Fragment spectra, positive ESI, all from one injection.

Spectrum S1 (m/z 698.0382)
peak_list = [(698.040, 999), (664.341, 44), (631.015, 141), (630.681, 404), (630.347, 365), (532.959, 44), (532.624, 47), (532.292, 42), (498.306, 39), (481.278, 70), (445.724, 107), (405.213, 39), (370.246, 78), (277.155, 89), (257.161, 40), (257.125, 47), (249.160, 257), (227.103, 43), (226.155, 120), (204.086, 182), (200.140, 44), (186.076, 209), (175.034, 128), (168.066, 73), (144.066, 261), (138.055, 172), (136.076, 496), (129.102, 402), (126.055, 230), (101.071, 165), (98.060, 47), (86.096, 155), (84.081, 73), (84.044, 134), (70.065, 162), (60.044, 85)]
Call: Small ions: 168.066 C8H10NO3+, 144.066 C6H10NO3+, 138.055 C7H8NO2+, 136.076 C8H10NO+, 129.102 C6H13N2O+, 126.055 C6H8NO2+, 101.071 C4H9N2O+, 98.060 C5H8NO+, 86.096 C5H12N+, 84.081 C5H10N+, 84.044 C4H6NO+, 70.065 C4H8N+, 60.044 C2H6NO+. Formula: undetermined. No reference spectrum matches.

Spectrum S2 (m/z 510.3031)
peak_list = [(510.303, 999, "C23H40N7O6+ (precursor)"), (492.291, 56), (452.898, 16), (421.256, 129, "C20H33N6O4+"), (393.262, 58, "C19H33N6O3+"), (373.244, 27), (334.924, 16), (308.172, 119, "C14H22N5O3+"), (290.161, 164, "C14H20N5O2+"), (284.198, 25), (251.150, 693, "C12H19N4O2+"), (234.124, 22), (223.155, 610, "C11H19N4O+"), (206.128, 29), (203.139, 35, "C9H19N2O3+"), (178.134, 111, "C10H16N3+"), (171.113, 36, "C8H15N2O2+"), (166.061, 19), (143.118, 19), (138.066, 82, "C6H8N3O+"), (110.071, 774, "C5H8N3+"), (86.096, 160, "C5H12N+"), (70.065, 16)]
Call: Tentatively CC(C)CC(NC(=O)CNC(=O)C(CC(C)C)NC(=O)C(N)Cc1cnc[nH]1)C(=O)NC(C)C(=O)O or a related isomer (C23H39N7O6, [M+H]+). Likely class: Polypeptides. (p = 0.52).
Possible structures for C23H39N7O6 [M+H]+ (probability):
CC(C)CC(NC(=O)CNC(=O)C(CC(C)C)NC(=O)C(N)Cc1cnc[nH]1)C(=O)NC(C)C(=O)O: 0.32
CCC(C)C(NC(=O)C(N)Cc1cnc[nH]1)C(=O)NCC(=O)NC(CC(C)C)C(=O)NC(C)C(=O)O (in silico): 0.03
other: 0.65

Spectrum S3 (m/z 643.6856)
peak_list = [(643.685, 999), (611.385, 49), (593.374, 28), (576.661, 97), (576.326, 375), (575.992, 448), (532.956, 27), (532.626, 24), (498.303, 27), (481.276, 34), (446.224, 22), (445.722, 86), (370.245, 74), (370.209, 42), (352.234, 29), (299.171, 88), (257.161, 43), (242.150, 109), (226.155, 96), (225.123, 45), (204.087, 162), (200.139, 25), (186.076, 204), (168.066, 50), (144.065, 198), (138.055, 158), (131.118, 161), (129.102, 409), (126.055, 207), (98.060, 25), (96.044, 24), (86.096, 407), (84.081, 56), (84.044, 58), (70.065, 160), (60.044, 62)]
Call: Small ions: 168.066 C8H10NO3+, 144.065 C6H10NO3+, 138.055 C7H8NO2+, 131.118 C6H15N2O+, 129.102 C6H13N2O+, 126.055 C6H8NO2+, 98.060 C5H8NO+, 96.044 C5H6NO+, 86.096 C5H12N+, 84.081 C5H10N+, 84.044 C4H6NO+, 70.065 C4H8N+, 60.044 C2H6NO+. Formula: undetermined. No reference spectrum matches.

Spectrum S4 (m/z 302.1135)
peak_list = [(302.113, 149, "C15H16N3O4+ (precursor)"), (296.979, 102), (284.103, 199, "C15H14N3O3+"), (278.968, 739), (260.957, 347), (256.108, 412, "C14H14N3O2+"), (234.962, 69), (219.749, 68), (188.071, 345, "C11H10NO2+"), (179.944, 66), (170.060, 104, "C11H8NO+"), (130.065, 999, "C9H8N+"), (99.081, 77, "C6H11O+"), (98.975, 94), (58.943, 62)]
Call: Likely formula C15H15N3O4 ([M+H]+, ion C15H16N3O4+). (p = 0.76).

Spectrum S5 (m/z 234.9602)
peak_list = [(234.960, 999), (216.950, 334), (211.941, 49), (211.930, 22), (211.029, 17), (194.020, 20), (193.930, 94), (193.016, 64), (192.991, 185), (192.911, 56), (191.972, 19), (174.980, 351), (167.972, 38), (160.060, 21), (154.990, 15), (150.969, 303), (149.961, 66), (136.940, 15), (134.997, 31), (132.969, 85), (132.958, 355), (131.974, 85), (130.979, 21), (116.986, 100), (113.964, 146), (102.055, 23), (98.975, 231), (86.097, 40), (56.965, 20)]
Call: Likely inorganic or metal-containing ion. (p = 0.80).

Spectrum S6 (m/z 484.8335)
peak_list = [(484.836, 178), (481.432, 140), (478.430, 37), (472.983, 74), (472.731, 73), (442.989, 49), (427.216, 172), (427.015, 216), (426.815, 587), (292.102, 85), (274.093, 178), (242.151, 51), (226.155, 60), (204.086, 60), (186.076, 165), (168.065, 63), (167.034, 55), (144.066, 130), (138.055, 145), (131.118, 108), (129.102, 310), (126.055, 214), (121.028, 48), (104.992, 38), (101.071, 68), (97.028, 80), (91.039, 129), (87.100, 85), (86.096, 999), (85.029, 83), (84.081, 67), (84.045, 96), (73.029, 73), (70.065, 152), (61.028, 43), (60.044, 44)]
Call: Small ions: 168.065 C8H10NO3+, 144.066 C6H10NO3+, 138.055 C7H8NO2+, 131.118 C6H15N2O+, 129.102 C6H13N2O+, 126.055 C6H8NO2+, 101.071 C4H9N2O+, 97.028 C5H5O2+, 91.039 C3H7O3+, 86.096 C5H12N+, 85.029 C4H5O2+, 84.081 C5H10N+, 84.045 C4H6NO+, 73.029 C3H5O2+, 70.065 C4H8N+. Formula: undetermined. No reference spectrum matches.

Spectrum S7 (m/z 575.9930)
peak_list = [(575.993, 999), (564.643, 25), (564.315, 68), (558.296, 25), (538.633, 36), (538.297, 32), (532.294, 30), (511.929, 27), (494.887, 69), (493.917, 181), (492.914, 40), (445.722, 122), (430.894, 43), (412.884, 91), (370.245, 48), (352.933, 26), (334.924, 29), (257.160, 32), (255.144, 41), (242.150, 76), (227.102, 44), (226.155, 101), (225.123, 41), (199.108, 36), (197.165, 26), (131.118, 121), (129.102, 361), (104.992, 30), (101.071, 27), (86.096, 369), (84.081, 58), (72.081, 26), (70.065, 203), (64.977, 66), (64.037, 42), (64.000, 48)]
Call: Small ions: 131.118 C6H15N2O+, 129.102 C6H13N2O+, 101.071 C4H9N2O+, 86.096 C5H12N+, 84.081 C5H10N+, 72.081 C4H10N+, 70.065 C4H8N+. Formula: undetermined. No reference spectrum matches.

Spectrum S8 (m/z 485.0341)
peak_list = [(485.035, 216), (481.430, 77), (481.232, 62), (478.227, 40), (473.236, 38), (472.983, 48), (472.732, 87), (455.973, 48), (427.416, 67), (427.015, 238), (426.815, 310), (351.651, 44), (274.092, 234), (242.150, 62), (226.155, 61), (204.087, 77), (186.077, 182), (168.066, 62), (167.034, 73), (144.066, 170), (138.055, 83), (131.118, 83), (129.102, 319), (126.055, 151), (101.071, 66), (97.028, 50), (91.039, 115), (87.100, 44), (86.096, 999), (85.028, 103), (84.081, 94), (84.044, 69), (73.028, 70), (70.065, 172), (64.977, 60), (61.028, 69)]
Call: Small ions: 168.066 C8H10NO3+, 144.066 C6H10NO3+, 138.055 C7H8NO2+, 131.118 C6H15N2O+, 129.102 C6H13N2O+, 126.055 C6H8NO2+, 101.071 C4H9N2O+, 97.028 C5H5O2+, 91.039 C3H7O3+, 86.096 C5H12N+, 85.028 C4H5O2+, 84.081 C5H10N+, 84.044 C4H6NO+, 73.028 C3H5O2+, 70.065 C4H8N+, 61.028 C2H5O2+. Formula: undetermined. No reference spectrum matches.

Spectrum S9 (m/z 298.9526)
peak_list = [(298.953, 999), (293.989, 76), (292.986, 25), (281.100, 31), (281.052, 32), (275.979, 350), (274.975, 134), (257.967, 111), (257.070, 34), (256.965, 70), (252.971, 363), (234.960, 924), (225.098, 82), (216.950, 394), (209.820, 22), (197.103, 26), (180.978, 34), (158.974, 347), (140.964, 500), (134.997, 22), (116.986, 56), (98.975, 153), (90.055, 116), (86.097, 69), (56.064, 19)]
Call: Likely inorganic or metal-containing ion. (p = 0.80).

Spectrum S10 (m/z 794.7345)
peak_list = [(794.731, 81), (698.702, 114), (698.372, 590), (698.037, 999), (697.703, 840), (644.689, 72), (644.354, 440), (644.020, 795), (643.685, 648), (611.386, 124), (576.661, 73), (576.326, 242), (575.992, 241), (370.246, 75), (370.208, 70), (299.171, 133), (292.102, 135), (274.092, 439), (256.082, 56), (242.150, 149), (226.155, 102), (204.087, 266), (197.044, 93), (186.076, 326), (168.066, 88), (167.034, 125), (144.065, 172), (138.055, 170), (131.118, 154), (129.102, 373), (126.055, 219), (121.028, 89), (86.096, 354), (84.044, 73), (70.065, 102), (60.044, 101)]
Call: Small ions: 168.066 C8H10NO3+, 144.065 C6H10NO3+, 138.055 C7H8NO2+, 131.118 C6H15N2O+, 129.102 C6H13N2O+, 126.055 C6H8NO2+, 86.096 C5H12N+, 84.044 C4H6NO+, 70.065 C4H8N+, 60.044 C2H6NO+. Formula: undetermined. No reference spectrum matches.

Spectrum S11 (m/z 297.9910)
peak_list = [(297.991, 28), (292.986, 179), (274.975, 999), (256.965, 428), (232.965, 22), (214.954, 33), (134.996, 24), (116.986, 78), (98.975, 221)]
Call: Likely inorganic or metal-containing ion. (p = 0.80).

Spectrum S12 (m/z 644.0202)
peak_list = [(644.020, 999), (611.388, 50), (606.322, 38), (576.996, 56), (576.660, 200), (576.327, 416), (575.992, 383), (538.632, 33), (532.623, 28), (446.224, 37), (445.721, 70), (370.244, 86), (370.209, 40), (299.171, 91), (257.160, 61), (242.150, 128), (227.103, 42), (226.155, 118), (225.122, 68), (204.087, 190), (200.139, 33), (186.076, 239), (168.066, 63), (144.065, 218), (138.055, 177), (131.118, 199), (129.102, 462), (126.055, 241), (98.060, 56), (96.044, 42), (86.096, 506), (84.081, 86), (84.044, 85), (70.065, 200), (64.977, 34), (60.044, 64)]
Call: Small ions: 168.066 C8H10NO3+, 144.065 C6H10NO3+, 138.055 C7H8NO2+, 131.118 C6H15N2O+, 129.102 C6H13N2O+, 126.055 C6H8NO2+, 98.060 C5H8NO+, 96.044 C5H6NO+, 86.096 C5H12N+, 84.081 C5H10N+, 84.044 C4H6NO+, 70.065 C4H8N+, 60.044 C2H6NO+. Formula: undetermined. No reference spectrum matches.

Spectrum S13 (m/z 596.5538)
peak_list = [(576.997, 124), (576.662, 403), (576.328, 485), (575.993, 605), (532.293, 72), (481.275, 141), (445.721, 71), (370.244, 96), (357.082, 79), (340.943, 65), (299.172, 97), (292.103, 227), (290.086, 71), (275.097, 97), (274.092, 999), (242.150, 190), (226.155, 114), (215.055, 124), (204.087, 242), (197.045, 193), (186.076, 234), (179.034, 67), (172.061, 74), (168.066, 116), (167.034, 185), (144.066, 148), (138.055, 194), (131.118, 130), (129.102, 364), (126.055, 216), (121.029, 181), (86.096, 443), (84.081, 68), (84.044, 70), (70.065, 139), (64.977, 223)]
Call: Small ions: 172.061 C7H10NO4+, 168.066 C8H10NO3+, 144.066 C6H10NO3+, 138.055 C7H8NO2+, 131.118 C6H15N2O+, 129.102 C6H13N2O+, 126.055 C6H8NO2+, 86.096 C5H12N+, 84.081 C5H10N+, 84.044 C4H6NO+, 70.065 C4H8N+. Formula: undetermined. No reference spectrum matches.

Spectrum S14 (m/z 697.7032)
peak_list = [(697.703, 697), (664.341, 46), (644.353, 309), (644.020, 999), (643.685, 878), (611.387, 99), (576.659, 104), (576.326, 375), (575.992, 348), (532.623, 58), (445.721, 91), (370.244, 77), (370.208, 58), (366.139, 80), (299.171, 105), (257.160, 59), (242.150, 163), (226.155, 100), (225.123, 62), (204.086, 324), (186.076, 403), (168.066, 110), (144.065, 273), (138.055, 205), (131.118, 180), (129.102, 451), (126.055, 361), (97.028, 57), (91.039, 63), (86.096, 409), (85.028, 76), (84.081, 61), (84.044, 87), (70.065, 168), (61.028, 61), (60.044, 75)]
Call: Small ions: 168.066 C8H10NO3+, 144.065 C6H10NO3+, 138.055 C7H8NO2+, 131.118 C6H15N2O+, 129.102 C6H13N2O+, 126.055 C6H8NO2+, 97.028 C5H5O2+, 91.039 C3H7O3+, 86.096 C5H12N+, 85.028 C4H5O2+, 84.081 C5H10N+, 84.044 C4H6NO+, 70.065 C4H8N+, 61.028 C2H5O2+, 60.044 C2H6NO+. Formula: undetermined. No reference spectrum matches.

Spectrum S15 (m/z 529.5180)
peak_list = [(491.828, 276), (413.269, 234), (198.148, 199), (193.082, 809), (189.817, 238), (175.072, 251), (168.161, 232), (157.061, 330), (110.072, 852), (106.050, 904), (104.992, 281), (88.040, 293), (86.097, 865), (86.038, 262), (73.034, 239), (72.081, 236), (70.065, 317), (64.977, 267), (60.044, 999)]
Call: Small ions: 157.061 C6H9N2O3+, 110.072 C5H8N3+, 106.050 C3H8NO3+, 88.040 C3H6NO2+, 86.097 C5H12N+, 72.081 C4H10N+, 70.065 C4H8N+, 60.044 C2H6NO+. Formula: undetermined. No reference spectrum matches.
